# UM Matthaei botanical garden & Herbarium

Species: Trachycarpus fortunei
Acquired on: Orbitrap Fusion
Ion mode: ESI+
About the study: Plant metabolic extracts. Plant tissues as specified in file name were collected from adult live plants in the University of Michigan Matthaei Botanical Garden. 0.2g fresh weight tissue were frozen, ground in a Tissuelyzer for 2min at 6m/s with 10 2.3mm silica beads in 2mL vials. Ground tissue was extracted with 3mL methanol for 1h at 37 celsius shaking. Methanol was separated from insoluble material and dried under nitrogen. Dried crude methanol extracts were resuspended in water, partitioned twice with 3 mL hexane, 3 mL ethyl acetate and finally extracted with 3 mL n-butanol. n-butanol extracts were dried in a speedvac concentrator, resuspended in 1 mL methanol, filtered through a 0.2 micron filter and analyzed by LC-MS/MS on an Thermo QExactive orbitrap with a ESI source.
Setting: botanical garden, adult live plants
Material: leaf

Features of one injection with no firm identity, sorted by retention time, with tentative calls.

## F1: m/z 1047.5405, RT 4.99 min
- 85.0289 : 999 C4H5O2+
- 97.0289 : 127 C5H5O2+
- 97.0655 : 57 C6H9O+
- 109.0652 : 110 C7H9O+
- 109.1013 : 87 C8H13+
- 111.0446 : 65 C6H7O2+
- 115.0757 : 145 C6H11O2+
- 127.0392 : 161 C6H7O3+
- 129.0547 : 627 C6H9O3+
- 145.0498 : 183 C6H9O4+
- 147.0654 : 290 C6H11O4+
- 147.1172 : 54 C11H15+
- 157.1020 : 74 C12H13+
- 163.0599 : 81 C6H11O5+
- 167.1068 : 91 C10H15O2+
- 253.1948 : 820 C19H25+
- 271.2054 : 529 C19H27O+
- 283.2408 : 66
- 309.1178 : 65 C12H21O9+
- 397.3102 : 86 C27H41O2+
- 415.3228 : 291 C27H43O3+
- 885.4893 : 121
Likely formula C51H84O23 ([M+H-H2O]+, ion C51H83O22+). Class: Steroids and steroid derivatives. (p = 0.90).
Chance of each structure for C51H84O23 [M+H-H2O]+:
- CC(CCC1(O)OC2CC3C4CC=C5CC(OC6OC(COC7OC(CO)C(O)C(O)C7O)C(O)C(O)C6OC6OC(C)C(O)C(O)C6O)CCC5(C)C4CCC3(C)C2C1C)COC1OC(CO)C(O)C(O)C1O (0.07)
- Protodeltonin, CC(CCC1(O)OC2CC3C4CC=C5CC(OC6OC(CO)C(OC7OC(CO)C(O)C(O)C7O)C(O)C6OC6OC(C)C(O)C(O)C6O)CCC5(C)C4CCC3(C)C2C1C)COC1OC(CO)C(O)C(O)C1O (0.04)
- other (0.89)

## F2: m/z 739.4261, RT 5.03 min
- 69.0705 : 104 C5H9+
- 85.0290 : 212 C4H5O2+
- 97.0288 : 64 C5H5O2+
- 97.0653 : 58 C6H9O+
- 107.0859 : 56 C8H11+
- 109.0650 : 78 C7H9O+
- 109.1014 : 61 C8H13+
- 115.0756 : 182 C6H11O2+
- 121.1013 : 59 C9H13+
- 127.0392 : 66 C6H7O3+
- 145.0495 : 108 C6H9O4+
- 145.1013 : 42 C11H13+
- 147.1168 : 76 C11H15+
- 157.1013 : 138 C12H13+
- 159.1170 : 51 C12H15+
- 167.1067 : 107 C10H15O2+
- 253.1949 : 999 C19H25+
- 255.2110 : 58 C19H27+
- 271.2055 : 391 C19H27O+
- 283.2418 : 74 C21H31+
- 433.2583 : 309 C25H37O6+
- 577.3738 : 263 C33H53O8+
Tentatively CC(CCC1(O)OC2CC3C4CC=C5CC(OC6OC(CO)C(O)C(O)C6O)CCC5(C)C4CCC3(C)C2C1C)COC1OC(CO)C(O)C(O)C1O or a related isomer (C39H64O14, [M+H-H2O]+). Class: Steroids and steroid derivatives. (p = 0.51).
Chance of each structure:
- CC(CCC1(O)OC2CC3C4CC=C5CC(OC6OC(CO)C(O)C(O)C6O)CCC5(C)C4CCC3(C)C2C1C)COC1OC(CO)C(O)C(O)C1O as [M+H-H2O]+ (0.13)
- Funkioside C, CC1CCC2(OC1)OC1CC3C4CC=C5CC(OC6OC(CO)C(OC7OC(CO)C(O)C(O)C7O)C(O)C6O)CCC5(C)C4CCC3(C)C1C2C as [M+H]+ (0.13)
- Melongoside F, CC1CCC2(OC1)OC1CC3C4CC=C5CC(OC6OC(CO)C(O)C(O)C6OC6OC(CO)C(O)C(O)C6O)CCC5(C)C4CCC3(C)C1C2C as [M+H]+ (0.07)
- CC1CCC2(OC1)OC1CC3C4CC=C5CC(OC6OC(CO)C(O)C(OC7OC(CO)C(O)C(O)C7O)C6O)CCC5(C)C4CCC3(C)C1C2C as [M+H]+ (0.04)
- other (0.63)

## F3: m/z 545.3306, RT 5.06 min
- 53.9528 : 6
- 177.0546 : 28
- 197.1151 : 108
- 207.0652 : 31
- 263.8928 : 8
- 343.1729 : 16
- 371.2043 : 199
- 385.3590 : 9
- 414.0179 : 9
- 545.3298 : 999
Candidate ion formulas, none certain: C26H50NaO10+, score 0.42. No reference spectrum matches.

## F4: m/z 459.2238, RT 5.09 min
- 69.0706 : 34
- 85.0290 : 55 C4H5O2+
- 95.0860 : 118 C7H11+
- 105.0184 : 31
- 107.0858 : 55 C8H11+
- 109.1015 : 619 C8H13+
- 119.0857 : 386 C9H11+
- 121.1014 : 76 C9H13+
- 123.0805 : 73 C8H11O+
- 123.1171 : 34
- 127.0391 : 57 C6H7O3+
- 133.1013 : 148 C10H13+
- 135.1169 : 999 C10H15+
- 137.0963 : 96 C9H13O+
- 149.1327 : 52 C11H17+
- 151.1119 : 30
- 151.1482 : 70 C11H19+
- 165.0910 : 74 C10H13O2+
- 165.1639 : 33
- 175.1482 : 600 C13H19+
- 193.1587 : 994 C13H21O+
- 211.1693 : 927 C13H23O2+
Tentatively CC1=CC(=O)CC(C)(C)C1CCC(C)OC1OC(COC(=O)CC(=O)O)C(O)C(O)C1O or a related isomer (C22H34O10, [M+H]+). Class: Fatty Acyls. (p = 0.70).
Chance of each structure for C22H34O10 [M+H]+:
- CC1=CC(=O)CC(C)(C)C1CCC(C)OC1OC(COC(=O)CC(=O)O)C(O)C(O)C1O (0.70)
- other (0.30)

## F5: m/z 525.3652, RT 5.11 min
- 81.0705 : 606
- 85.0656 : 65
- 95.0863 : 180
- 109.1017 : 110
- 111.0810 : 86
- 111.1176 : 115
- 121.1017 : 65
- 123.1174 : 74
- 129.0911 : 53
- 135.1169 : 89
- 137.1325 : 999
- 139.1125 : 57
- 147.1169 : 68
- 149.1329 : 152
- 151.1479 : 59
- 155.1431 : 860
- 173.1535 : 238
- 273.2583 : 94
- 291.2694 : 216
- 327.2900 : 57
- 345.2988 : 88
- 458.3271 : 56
Candidate ion formulas, none certain: C26H53O10+, score 0.53; C27H49N4O6+, score 0.16. The first would be C26H52O10 as [M+H]+. If C26H53O10+: assigned ions: 345.2988 C20H41O4+, 327.2900 C20H39O3+, 273.2583 C20H33+, 173.1535 C10H21O2+, 155.1431 C10H19O+, 151.1479 C11H19+, 149.1329 C11H17+, 147.1169 C11H15+, 139.1125 C9H15O+, 137.1325 C10H17+, 135.1169 C10H15+, 129.0911 C7H13O2+, 123.1174 C9H15+, 121.1017 C9H13+, 111.1176 C8H15+, 111.0810 C7H11O+, 109.1017 C8H13+, 95.0863 C7H11+, 85.0656 C5H9O+, 81.0705 C6H9+. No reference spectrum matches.

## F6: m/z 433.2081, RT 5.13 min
- 95.0860 : 184 C7H11+
- 99.0446 : 112 C5H7O2+
- 109.0288 : 142 C6H5O2+
- 121.0650 : 226 C8H9O+
- 125.0600 : 111 C7H9O2+
- 127.0392 : 243 C6H7O3+
- 139.0753 : 128 C8H11O2+
- 143.0704 : 204 C7H11O3+
- 147.1166 : 144 C11H15+
- 157.0862 : 119 C8H13O3+
- 159.0651 : 117 C7H11O4+
- 169.1224 : 197 C10H17O2+
- 175.1121 : 168 C12H15O+
- 189.1272 : 175 C13H17O+
- 193.1223 : 404 C12H17O2+
- 199.1118 : 149 C14H15O+
- 207.1380 : 156 C13H19O2+
- 211.1328 : 496 C12H19O3+
- 217.1223 : 999 C14H17O2+
- 229.1436 : 158 C12H21O4+
- 235.1328 : 982 C14H19O3+
- 253.1434 : 794 C14H21O4+
Likely formula C20H32O10 ([M+H]+, ion C20H33O10+). (p = 0.78)

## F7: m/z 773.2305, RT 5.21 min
- 74.0469 : 20
- 147.1788 : 25
- 175.0395 : 40 C10H7O3+
- 207.0652 : 467 C11H11O4+
- 331.0816 : 174 C17H15O7+
- 347.3702 : 27
- 351.1071 : 40 C17H19O8+
- 369.1207 : 46
- 405.1180 : 999 C20H21O9+
- 412.8230 : 25
- 516.3134 : 24
Best ion formula, uncertain: C37H41O18+. This scan alone may not settle the call. (p = 0.80)

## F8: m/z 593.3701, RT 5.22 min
- 85.0290 : 99 C4H5O2+
- 85.0655 : 40 C5H9O+
- 107.0867 : 27
- 109.1017 : 34
- 113.0602 : 26
- 121.1018 : 58 C9H13+
- 127.0395 : 44 C6H7O3+
- 131.0703 : 90 C6H11O3+
- 145.0494 : 34
- 147.1172 : 37
- 157.1015 : 68 C12H13+
- 171.1164 : 27
- 183.1019 : 38
- 207.0666 : 45
- 253.1949 : 360 C19H25+
- 271.2055 : 999 C19H27O+
- 283.2435 : 41 C21H31+
- 331.0829 : 57
- 413.3062 : 140 C27H41O3+
- 431.3161 : 480 C27H43O4+
- 431.3740 : 34
- 433.2567 : 32
Likely formula C33H52O9 ([M+H]+, ion C33H53O9+). Class: Steroids and steroid derivatives. (p = 0.93).
Chance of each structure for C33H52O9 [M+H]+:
- nuatigenin 3-glucopyranoside, CC1C2C(CC3C4CC=C5CC(OC6OC(CO)C(O)C(O)C6O)CCC5(C)C4CCC32C)OC12CCC(C)(CO)O2 (0.07)
- CC1C2C(CC3C4CC=C5CC(O)CCC5(C)C4CCC32C)OC12CCC(C)(COC1OC(CO)C(O)C(O)C1O)O2 (0.03)
- other (0.90)

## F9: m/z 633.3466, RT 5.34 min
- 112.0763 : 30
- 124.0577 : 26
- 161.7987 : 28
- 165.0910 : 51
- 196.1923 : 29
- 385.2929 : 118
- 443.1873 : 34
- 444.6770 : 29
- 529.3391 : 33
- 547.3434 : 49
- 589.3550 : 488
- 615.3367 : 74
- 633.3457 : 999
Precursor loses H2O to 615.3367, CO2 to 589.3550. Low-mass fragments fit 112.0763 C6H10NO+. No confident formula. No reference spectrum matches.

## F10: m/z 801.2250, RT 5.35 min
- 71.0498 : 205 C4H7O+
- 85.0290 : 281 C4H5O2+
- 127.0389 : 28
- 129.0547 : 149 C6H9O3+
- 175.0387 : 41 C10H7O3+
- 207.0652 : 999 C11H11O4+
- 225.0758 : 60 C11H13O5+
- 287.0548 : 167 C15H11O6+
- 351.1072 : 93 C17H19O8+
- 369.1179 : 189 C17H21O9+
- 515.1746 : 21
Tentatively COc1cc(C=CC(=O)OC2C(Oc3c(-c4ccc(O)cc4)oc4cc(O)cc(O)c4c3=O)OC(COC3OC(C)C(O)C(O)C3O)C(O)C2O)cc(OC)c1O or a related isomer (C38H40O19, [M+H]+). Class: Flavonoids. (p = 0.52).
Chance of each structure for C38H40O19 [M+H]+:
- COc1cc(C=CC(=O)OC2C(Oc3c(-c4ccc(O)cc4)oc4cc(O)cc(O)c4c3=O)OC(COC3OC(C)C(O)C(O)C3O)C(O)C2O)cc(OC)c1O (0.35)
- COc1cc(C=CC(=O)OCC2OC(Oc3c(-c4ccc(O)cc4)oc4cc(OC5OC(C)C(O)C(O)C5O)cc(O)c4c3=O)C(O)C(O)C2O)cc(OC)c1O (0.05)
- other (0.60)

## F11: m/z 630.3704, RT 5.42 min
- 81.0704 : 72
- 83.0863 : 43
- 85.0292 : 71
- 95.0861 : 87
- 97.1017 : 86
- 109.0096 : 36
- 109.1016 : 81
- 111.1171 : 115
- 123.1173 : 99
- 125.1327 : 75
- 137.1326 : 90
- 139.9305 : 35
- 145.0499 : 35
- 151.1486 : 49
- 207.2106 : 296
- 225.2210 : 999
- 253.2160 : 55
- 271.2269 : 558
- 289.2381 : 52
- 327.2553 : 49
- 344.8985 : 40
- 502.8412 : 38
Candidate ion formulas, none certain: C28H56NO14+, score 0.59. The first would be C28H52O14 as [M+NH4]+. If C28H56NO14+: peaks explained: 289.2381 C16H33O4+, 271.2269 C16H31O3+, 253.2160 C16H29O2+, 225.2210 C15H29O+, 207.2106 C15H27+, 151.1486 C11H19+, 137.1326 C10H17+, 125.1327 C9H17+, 123.1173 C9H15+, 111.1171 C8H15+, 109.1016 C8H13+, 97.1017 C7H13+, 95.0861 C7H11+, 85.0292 C4H5O2+, 83.0863 C6H11+, 81.0704 C6H9+. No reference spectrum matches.

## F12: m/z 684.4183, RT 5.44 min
- 81.0705 : 50 C6H9+
- 93.0704 : 287 C7H9+
- 95.0496 : 50 C6H7O+
- 95.0858 : 72 C7H11+
- 109.1017 : 63 C8H13+
- 121.1017 : 52 C9H13+
- 123.1171 : 135 C9H15+
- 149.1324 : 91 C11H17+
- 161.1319 : 44 C12H17+
- 163.1488 : 40 C12H19+
- 167.1069 : 42 C10H15O2+
- 167.1435 : 42 C11H19O+
- 185.1542 : 44 C11H21O2+
- 215.1797 : 41 C16H23+
- 271.2419 : 90 C20H31+
- 289.2530 : 274 C20H33O+
- 295.2639 : 182 C19H35O2+
- 307.2632 : 999 C20H35O2+
- 325.2732 : 521 C20H37O3+
- 343.2842 : 115 C20H39O4+
- 556.9005 : 40
- 653.8571 : 40
Best ion formula, uncertain: C32H62NO14+. (p = 0.59)

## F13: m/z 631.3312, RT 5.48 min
- 56.9002 : 29
- 104.1106 : 30
- 118.9037 : 29
- 140.0726 : 29
- 225.2200 : 42
- 226.2247 : 42
- 337.3005 : 33
- 337.3408 : 83
- 353.2704 : 32 C21H37O4+
- 365.2671 : 43 C20H38NaO4+
- 382.7198 : 37
- 383.2776 : 128 C20H40NaO5+
- 513.7394 : 36
- 528.4451 : 39
- 545.3301 : 63 C26H50NaO10+ (loss of C3H2O3)
- 587.3401 : 546 C28H52NaO11+ (loss of CO2)
- 631.3292 : 999 C29H52NaO13+ precursor
Best ion formula, uncertain: C29H52NaO13+. This scan alone may not settle the call. (p = 0.72)

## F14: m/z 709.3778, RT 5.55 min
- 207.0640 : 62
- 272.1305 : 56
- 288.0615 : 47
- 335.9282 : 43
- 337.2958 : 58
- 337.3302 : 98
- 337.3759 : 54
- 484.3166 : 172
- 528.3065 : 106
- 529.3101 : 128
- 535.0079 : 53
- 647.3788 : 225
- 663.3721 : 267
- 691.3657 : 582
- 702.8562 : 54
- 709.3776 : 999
Precursor loses H2O to 691.3657, CH2O2 to 663.3721. Candidate ion formulas, none certain: C36H54N4NaO9+, score 0.13. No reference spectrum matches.

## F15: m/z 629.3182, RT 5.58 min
- 68.9270 : 17
- 245.0637 : 27 C8H14NaO7+
- 248.7906 : 20
- 363.2498 : 30 C20H36NaO4+
- 381.2615 : 137 C20H38NaO5+
- 423.2717 : 25 C22H40NaO6+
- 480.3078 : 21
- 543.3150 : 65 C26H48NaO10+ (loss of C3H2O3)
- 567.3133 : 26 C28H48NaO10+ (loss of CH2O3)
- 585.2375 : 40
- 585.3250 : 597 C28H50NaO11+ (loss of CO2)
- 618.2155 : 25
- 629.3141 : 999 C29H50NaO13+ precursor
Best ion formula, uncertain: C29H50NaO13+. This scan alone may not settle the call. (p = 0.70)

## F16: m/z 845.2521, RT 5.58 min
- 71.0499 : 196 C4H7O+
- 85.0289 : 324 C4H5O2+
- 127.0401 : 42
- 129.0546 : 184 C6H9O3+
- 175.0380 : 71
- 188.2019 : 38
- 207.0651 : 999 C11H11O4+
- 225.0749 : 89 C11H13O5+
- 319.1468 : 36
- 331.0811 : 273 C17H15O7+
- 337.3222 : 68
- 337.3594 : 43
- 351.1078 : 86 C17H19O8+
- 369.1177 : 201 C17H21O9+
- 404.3150 : 35
- 729.0989 : 45
Best ion formula, uncertain: C40H45O20+. (p = 0.62)

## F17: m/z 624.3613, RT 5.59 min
- 81.0703 : 156 C6H9+
- 83.0860 : 82 C6H11+
- 85.0291 : 97 C4H5O2+
- 93.0703 : 91 C7H9+
- 95.0860 : 180 C7H11+
- 109.1017 : 126 C8H13+
- 111.0810 : 80 C7H11O+
- 121.1015 : 197 C9H13+
- 123.1172 : 87 C9H15+
- 135.1168 : 78 C10H15+
- 137.1325 : 129 C10H17+
- 149.1328 : 102 C11H17+
- 167.1063 : 93 C10H15O2+
- 183.1741 : 95 C12H23O+
- 189.1637 : 83 C14H21+
- 203.1792 : 77 C15H23+
- 269.2263 : 110 C20H29+
- 287.2373 : 234 C20H31O+
- 293.2474 : 144 C19H33O2+
- 305.2475 : 999 C20H33O2+
- 323.2578 : 891 C20H35O3+
- 341.2685 : 73 C20H37O4+
Best ion formula, uncertain: C29H54NO13+. This ion alone may not settle the call. (p = 0.60)

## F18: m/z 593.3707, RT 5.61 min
- 81.0706 : 34
- 85.0289 : 106 C4H5O2+
- 85.0655 : 31
- 95.0860 : 21
- 113.0597 : 29
- 121.1016 : 34
- 127.0391 : 34
- 131.0705 : 58 C6H11O3+
- 131.0856 : 24
- 145.0498 : 41 C6H9O4+
- 147.1168 : 49 C11H15+
- 157.1013 : 66 C12H13+
- 159.1169 : 32
- 173.1312 : 20
- 183.1011 : 25
- 253.1951 : 308 C19H25+
- 271.2055 : 999 C19H27O+
- 283.2420 : 32
- 376.1342 : 21
- 413.3039 : 115 C27H41O3+
- 431.3159 : 419 C27H43O4+
- 593.3672 : 24 C33H53O9+ precursor
Likely formula C33H52O9 ([M+H]+, ion C33H53O9+). Class: Steroids and steroid derivatives. (p = 0.94).
Chance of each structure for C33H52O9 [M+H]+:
- nuatigenin 3-glucopyranoside, CC1C2C(CC3C4CC=C5CC(OC6OC(CO)C(O)C(O)C6O)CCC5(C)C4CCC32C)OC12CCC(C)(CO)O2 (0.07)
- CC1C2C(CC3C4CC=C5CC(O)CCC5(C)C4CCC32C)OC12CCC(C)(COC1OC(CO)C(O)C(O)C1O)O2 (0.03)
- other (0.90)

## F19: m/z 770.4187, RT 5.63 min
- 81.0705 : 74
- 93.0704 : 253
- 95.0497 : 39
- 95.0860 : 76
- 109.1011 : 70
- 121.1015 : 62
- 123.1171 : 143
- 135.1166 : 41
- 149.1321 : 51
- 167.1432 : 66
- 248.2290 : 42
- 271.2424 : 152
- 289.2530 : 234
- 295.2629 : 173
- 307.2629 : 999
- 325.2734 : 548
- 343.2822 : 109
Low-mass fragments fit 167.1432 C11H19O+, 149.1321 C11H17+, 123.1171 C9H15+, 121.1015 C9H13+, 109.1011 C8H13+, 95.0860 C7H11+, 93.0704 C7H9+, 81.0705 C6H9+. No confident formula. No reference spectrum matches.

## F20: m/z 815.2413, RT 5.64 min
- 71.0499 : 214 C4H7O+
- 85.0290 : 286 C4H5O2+
- 103.8912 : 57
- 129.0548 : 184 C6H9O3+
- 160.9941 : 56
- 174.9243 : 70
- 207.0651 : 999 C11H11O4+
- 225.0760 : 85 C11H13O5+
- 283.8866 : 68
- 301.0711 : 245 C16H13O6+
- 332.2160 : 86
- 337.2715 : 122
- 343.7793 : 64
- 351.1072 : 105 C17H19O8+
- 369.1188 : 196 C17H21O9+
- 391.4432 : 66
- 538.4221 : 74
- 621.6019 : 67
- 676.0307 : 74
- 745.8813 : 100
Best ion formula, uncertain: C39H43O19+. (p = 0.82).
Chance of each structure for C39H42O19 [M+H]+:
- Spinosin 6'''-(E)-sinapoyl ester, COc1cc(C=CC(=O)OCC2OC(OC3C(c4c(OC)cc5oc(-c6ccc(O)cc6)cc(=O)c5c4O)OC(CO)C(O)C3O)C(O)C(O)C2O)cc(OC)c1O (0.13)
- COc1ccc(-c2oc3cc(O)cc(O)c3c(=O)c2OC2OC(COC3OC(C)C(O)C(O)C3O)C(O)C(O)C2OC(=O)C=Cc2cc(OC)c(O)c(OC)c2)cc1 (in silico) (0.03)
- other (0.84)

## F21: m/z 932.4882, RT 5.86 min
- 71.0499 : 314 C4H7O+
- 83.0498 : 350 C5H7O+
- 85.0289 : 999 C4H5O2+
- 95.0496 : 96 C6H7O+
- 111.0444 : 631 C6H7O2+
- 129.0547 : 895 C6H9O3+
- 147.0652 : 384 C6H11O4+
- 153.0544 : 263 C8H9O3+
- 159.0649 : 74 C7H11O4+
- 163.0598 : 76 C6H11O5+
- 171.0653 : 113 C8H11O4+
- 193.0853 : 72 C11H13O3+
- 201.0763 : 175 C9H13O5+
- 213.0755 : 108 C10H13O5+
- 239.0911 : 784 C12H15O5+
- 257.1015 : 414 C12H17O6+
- 273.0960 : 88 C12H17O7+
- 275.1126 : 375 C12H19O7+
- 279.2103 : 81 C21H27+
- 293.1233 : 701 C12H21O8+
- 297.2214 : 370 C21H29O+
- 315.2310 : 328 C21H31O2+
Tentatively CC(=O)C1=CCC2C3CC=C4CC(OC5OC(CO)C(OC6OC(C)C(OC7OC(C)C(O)C(O)C7O)C(O)C6O)C(O)C5OC5OC(C)C(O)C(O)C5O)CCC4(C)C3CCC12C or a related isomer (C45H70O19, [M+NH4]+). Class: Steroids and steroid derivatives. (p = 0.52).
Chance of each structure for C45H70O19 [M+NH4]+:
- CC(=O)C1=CCC2C3CC=C4CC(OC5OC(CO)C(OC6OC(C)C(OC7OC(C)C(O)C(O)C7O)C(O)C6O)C(O)C5OC5OC(C)C(O)C(O)C5O)CCC4(C)C3CCC12C (0.20)
- CC(=O)C1=CCC2C3CC=C4CC(OC5OC(CO)C(OC6OC(C)C(OC7OC(C)C(OC8OC(C)C(O)C(O)C8O)C(O)C7O)C(O)C6O)C(O)C5O)CCC4(C)C3CCC12C (0.14)
- other (0.66)

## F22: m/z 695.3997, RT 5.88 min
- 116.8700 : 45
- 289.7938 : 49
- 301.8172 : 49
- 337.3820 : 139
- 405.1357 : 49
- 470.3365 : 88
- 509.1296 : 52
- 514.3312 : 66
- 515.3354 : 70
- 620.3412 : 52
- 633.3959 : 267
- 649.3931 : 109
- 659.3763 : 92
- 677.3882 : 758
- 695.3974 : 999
Precursor loses H2O to 677.3882, 2 H2O to 659.3763, CH2O2 to 649.3931. Candidate ion formulas, none certain: C32H59N2O14+, score 0.18. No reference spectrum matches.
